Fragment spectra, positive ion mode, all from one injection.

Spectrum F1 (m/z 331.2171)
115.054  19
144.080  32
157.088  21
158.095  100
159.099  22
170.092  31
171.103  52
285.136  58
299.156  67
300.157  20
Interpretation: [M]+ of C23H27N2; best candidate, uncertain: CN1C(=CC2=[N+](C)c3ccccc3C2(C)C)C(C)(C)c2ccccc21. Confidence 0.59. Elutes at 1.7 min.
Peaks: 115.054: C9H7+ | 144.080: C10H10N+ | 158.095: C11H12N+
Chance of each structure for C23H27N2 [M]+: 59% CN1C(=CC2=[N+](C)c3ccccc3C2(C)C)C(C)(C)c2ccccc21 | 41% none of these

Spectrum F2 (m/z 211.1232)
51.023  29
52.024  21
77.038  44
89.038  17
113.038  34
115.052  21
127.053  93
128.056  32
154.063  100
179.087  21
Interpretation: C14H15N2+; most likely C14H14N2 as [M+H]+. No structure assigned. Confidence 0.90. Elutes at 1.3 min.
Peaks: 51.023: C4H3+ | 77.038: C6H5+ | 89.038: C7H5+ | 113.038: C9H5+ (loss of C5H10N2) | 127.053: C10H7+ (loss of C4H8N2)
Chance of each structure for C14H14N2 [M+H]+: 41% 1-propyl-9H-pyrido[3,4-b]indole, CCCc1nccc2c1[nH]c1ccccc12 | 59% none of these

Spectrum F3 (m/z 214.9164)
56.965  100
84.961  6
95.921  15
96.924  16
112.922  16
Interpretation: Likely inorganic or metal-containing ion. Confidence 0.80. Elutes at 0.3 min.

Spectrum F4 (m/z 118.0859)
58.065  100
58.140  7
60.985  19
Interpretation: Ion formula C5H12NO2+; adduct and structure open. Likely class: Carboxylic acids and derivatives. Confidence 0.97. Elutes at 0.5 min.
Peaks: 58.065: C3H8N+ (loss of C2H4O2)

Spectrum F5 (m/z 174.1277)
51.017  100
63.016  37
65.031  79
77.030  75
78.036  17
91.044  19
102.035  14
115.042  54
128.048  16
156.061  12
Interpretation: Best ion formula, uncertain: C12H16N+. Much of the strong signal is not assigned to this ion. Elutes at 1.3 min.

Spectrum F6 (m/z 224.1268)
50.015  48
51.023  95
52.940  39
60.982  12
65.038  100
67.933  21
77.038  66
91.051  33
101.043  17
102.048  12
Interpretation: Ion formula C12H18NO3+; adduct and structure open. A better scan would help confirm this. Confidence 0.98. Elutes at 0.1 min.
Peaks: 51.023: C4H3+ | 65.038: C5H5+ | 77.038: C6H5+

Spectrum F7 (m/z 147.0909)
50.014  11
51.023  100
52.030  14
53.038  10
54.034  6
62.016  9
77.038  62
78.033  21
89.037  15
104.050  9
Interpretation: [M+H]+ of C9H10N2; best candidate, uncertain: Dimethylbenzimidazole, Cc1cc2nc[nH]c2cc1C. Confidence 0.51. Elutes at 0.9 min.
Peaks: 51.023: C4H3+ (loss of C5H8N2) | 53.038: C4H5+ (loss of C5H6N2) | 54.034: C3H4N+ (loss of C6H7N) | 77.038: C6H5+ (loss of C3H6N2) | 78.033: C5H4N+ (loss of C4H7N) | 89.037: C7H5+ (loss of C2H6N2) | 104.050: C7H6N+ (loss of C2H5N)
Chance of each structure for C9H10N2 [M+H]+: 51% Dimethylbenzimidazole, Cc1cc2nc[nH]c2cc1C | 6% 1,3-Dimethylpyrrolo[1,2-a]pyrazine, Cc1cn2cccc2c(C)n1 | 5% 3,4-Dimethylpyrrolo[1,2-a]pyrazine, Cc1ncc2cccn2c1C | 38% none of these

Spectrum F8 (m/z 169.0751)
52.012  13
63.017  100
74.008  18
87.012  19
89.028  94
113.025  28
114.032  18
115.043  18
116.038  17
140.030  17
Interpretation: Ion formula C11H9N2+; adduct and structure open. A better scan would help confirm this. Much of the strong signal is not assigned to this ion. Elutes at 1.1 min.

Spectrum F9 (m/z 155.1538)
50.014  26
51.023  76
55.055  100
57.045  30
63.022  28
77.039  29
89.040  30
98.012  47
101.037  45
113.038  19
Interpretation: Best ion formula, uncertain: C9H19N2+. Confidence 0.57. Elutes at 0.9 min.
Peaks: 51.023: C4H3+ | 55.055: C4H7+ | 57.045: C2H5N2+ (loss of C7H14) | 63.022: C5H3+ (loss of C4H16N2) | 77.039: C6H5+ (loss of C3H14N2)

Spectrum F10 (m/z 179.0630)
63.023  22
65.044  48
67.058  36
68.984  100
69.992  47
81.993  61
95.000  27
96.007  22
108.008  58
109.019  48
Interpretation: Ion formula C9H11N2S+; adduct and structure open. A better scan would help confirm this. Much of the strong signal is not assigned to this ion. Elutes at 1.3 min.

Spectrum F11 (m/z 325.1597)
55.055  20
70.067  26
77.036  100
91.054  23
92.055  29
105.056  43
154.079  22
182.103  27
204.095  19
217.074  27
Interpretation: Fragments with one fitting formula: 55.055 C4H7+. Elutes at 1.0 min.

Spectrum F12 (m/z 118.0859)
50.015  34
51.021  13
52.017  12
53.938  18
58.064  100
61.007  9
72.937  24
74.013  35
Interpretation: Best ion formula, uncertain: C5H12NO2+. Likely class: Carboxylic acids and derivatives. Confidence 0.84. Elutes at 1.0 min.
Peaks: 52.017: C3H2N+ (loss of C2H10O2) | 58.064: C3H8N+ (loss of C2H4O2)

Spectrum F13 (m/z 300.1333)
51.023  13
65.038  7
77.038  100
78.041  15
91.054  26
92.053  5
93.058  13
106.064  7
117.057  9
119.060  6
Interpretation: C16H18N3O3+; most likely C16H17N3O3 as [M+H]+. No structure assigned. Confidence 0.78. Elutes at 0.7 min.
Peaks: 51.023: C4H3+ | 65.038: C5H5+ | 77.038: C6H5+ | 91.054: C7H7+ | 106.064: C7H8N+ | 119.060: C7H7N2+

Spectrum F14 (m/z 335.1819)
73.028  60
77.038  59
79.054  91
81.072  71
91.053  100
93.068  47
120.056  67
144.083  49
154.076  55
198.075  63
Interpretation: Fragments with one fitting formula: 79.054 C6H7+, 73.028 C3H5O2+. Elutes at 1.4 min.

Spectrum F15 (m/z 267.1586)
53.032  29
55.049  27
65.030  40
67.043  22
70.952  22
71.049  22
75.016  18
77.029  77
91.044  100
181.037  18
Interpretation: Best ion formula, uncertain: C15H23O4+. A better scan would help confirm this. Much of the strong signal is not assigned to this ion. Elutes at 1.4 min.

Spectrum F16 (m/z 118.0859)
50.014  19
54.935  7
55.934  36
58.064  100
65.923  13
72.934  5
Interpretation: Best ion formula, uncertain: C5H12NO2+. Likely class: Carboxylic acids and derivatives. Confidence 0.89. Elutes at 0.2 min.
Peaks: 58.064: C3H8N+ (loss of C2H4O2)

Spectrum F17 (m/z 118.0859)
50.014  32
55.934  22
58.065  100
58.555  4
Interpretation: Best ion formula, uncertain: C5H12NO2+. Likely class: Carboxylic acids and derivatives. Confidence 0.89. Elutes at 0.1 min.
Peaks: 58.065: C3H8N+ (loss of C2H4O2)

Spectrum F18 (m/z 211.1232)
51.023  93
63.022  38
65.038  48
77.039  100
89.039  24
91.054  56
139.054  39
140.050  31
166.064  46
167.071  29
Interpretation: C14H15N2+; most likely C14H14N2 as [M+H]+. No structure assigned. Confidence 0.87. Elutes at 1.8 min.
Peaks: 51.023: C4H3+ | 63.022: C5H3+ | 65.038: C5H5+ | 77.039: C6H5+ | 89.039: C7H5+ | 91.054: C7H7+ | 139.054: C11H7+ (loss of C3H8N2) | 140.050: C10H6N+ (loss of C4H9N) | 166.064: C12H8N+ (loss of C2H7N)
Chance of each structure for C14H14N2 [M+H]+: 7% N,N-diphenylaziridin-1-amine, c1ccc(N(c2ccccc2)N2CC2)cc1 | 5% 2-ethenyl-1,1-diphenylhydrazine, C=CNN(c1ccccc1)c1ccccc1 | 88% none of these

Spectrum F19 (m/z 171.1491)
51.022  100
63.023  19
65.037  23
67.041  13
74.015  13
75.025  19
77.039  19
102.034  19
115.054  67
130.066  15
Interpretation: C9H19N2O+; most likely C9H18N2O as [M+H]+. No structure assigned. A better scan would help confirm this. Confidence 0.86. Elutes at 1.6 min.
Peaks: 51.022: C4H3+ | 63.023: C5H3+ | 65.037: C5H5+ | 77.039: C6H5+ (loss of C3H14N2O)

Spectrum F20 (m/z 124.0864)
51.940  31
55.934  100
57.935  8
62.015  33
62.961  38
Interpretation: Best ion formula, uncertain: C6H10N3+. Much of the strong signal is not assigned to this ion. Elutes at 1.5 min.

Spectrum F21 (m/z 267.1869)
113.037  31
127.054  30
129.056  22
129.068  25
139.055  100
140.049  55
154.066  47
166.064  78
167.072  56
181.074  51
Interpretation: Reads as calcium adduct ion (CaC14H29NO+). Confidence 0.55. Elutes at 1.7 min.

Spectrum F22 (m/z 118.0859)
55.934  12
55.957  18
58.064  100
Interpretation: Ion formula C5H12NO2+; adduct and structure open. Confidence 0.99. Elutes at 0.7 min.
Peaks: 58.064: C3H8N+ (loss of C2H4O2)

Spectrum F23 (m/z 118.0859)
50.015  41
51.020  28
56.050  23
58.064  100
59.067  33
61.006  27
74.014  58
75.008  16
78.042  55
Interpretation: Best ion formula, uncertain: C5H12NO2+. Much of the strong signal is not assigned to this ion. Elutes at 1.5 min.

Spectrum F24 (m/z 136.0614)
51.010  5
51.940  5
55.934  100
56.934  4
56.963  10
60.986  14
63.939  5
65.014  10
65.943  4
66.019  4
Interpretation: Best ion formula, uncertain: C5H6N5+. Much of the strong signal is not assigned to this ion. Elutes at 0.5 min.

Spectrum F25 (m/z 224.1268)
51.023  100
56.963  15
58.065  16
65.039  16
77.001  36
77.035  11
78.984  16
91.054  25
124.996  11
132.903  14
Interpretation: Ion formula C12H18NO3+; adduct and structure open. A better scan would help confirm this. Confidence 0.98. Elutes at 0.6 min.
Peaks: 51.023: C4H3+ | 58.065: C3H8N+ | 65.039: C5H5+ | 91.054: C7H7+

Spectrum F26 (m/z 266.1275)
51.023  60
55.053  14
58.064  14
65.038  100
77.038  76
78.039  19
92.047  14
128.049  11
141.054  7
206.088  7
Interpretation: C16H16N3O+; most likely C16H15N3O as [M+H]+. No structure assigned. Confidence 0.72. Elutes at 1.2 min.
Peaks: 51.023: C4H3+ | 55.053: C4H7+ | 58.064: C3H8N+ | 65.038: C5H5+ | 77.038: C6H5+ | 128.049: C9H6N+

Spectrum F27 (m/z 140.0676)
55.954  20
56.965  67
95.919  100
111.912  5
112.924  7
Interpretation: Best ion formula, uncertain: C5H11NNaO2+. Another ion of the same compound would help confirm this. Much of the strong signal is not assigned to this ion. Elutes at 0.3 min.

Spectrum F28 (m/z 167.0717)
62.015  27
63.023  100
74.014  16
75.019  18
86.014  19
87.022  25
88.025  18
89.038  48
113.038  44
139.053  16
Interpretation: Fragments with one fitting formula: 63.023 C5H3+. Elutes at 1.7 min.

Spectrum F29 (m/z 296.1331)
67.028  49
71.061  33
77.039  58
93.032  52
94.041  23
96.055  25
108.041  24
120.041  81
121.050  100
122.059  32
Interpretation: Likely N6,N6-Dimethyladenosine, CN(C)c1ncnc2c1ncn2C1OC(CO)C(O)C1O (C12H17N5O4, [M+H]+). Confidence 0.74. Elutes at 0.7 min.
Peaks: 67.028: C3H3N2+ | 71.061: C3H7N2+ | 77.039: C6H5+ | 96.055: C4H6N3+ | 122.059: C7H8NO+
Chance of each structure for C12H17N5O4 [M+H]+: 74% N6,N6-Dimethyladenosine, CN(C)c1ncnc2c1ncn2C1OC(CO)C(O)C1O | 26% none of these

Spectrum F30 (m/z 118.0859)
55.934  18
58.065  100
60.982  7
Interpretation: Ion formula C5H12NO2+; adduct and structure open. Likely class: Carboxylic acids and derivatives. Confidence 0.97. Elutes at 0.6 min.
Peaks: 58.065: C3H8N+ (loss of C2H4O2)

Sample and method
Source: Antarctic bacteria
MS platform: Agilent QTOF
Sample metadata: medium: ISP4
Dataset: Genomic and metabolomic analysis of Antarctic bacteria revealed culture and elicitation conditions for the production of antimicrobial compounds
Tags: Metabolome, Antarctic, Bacteria
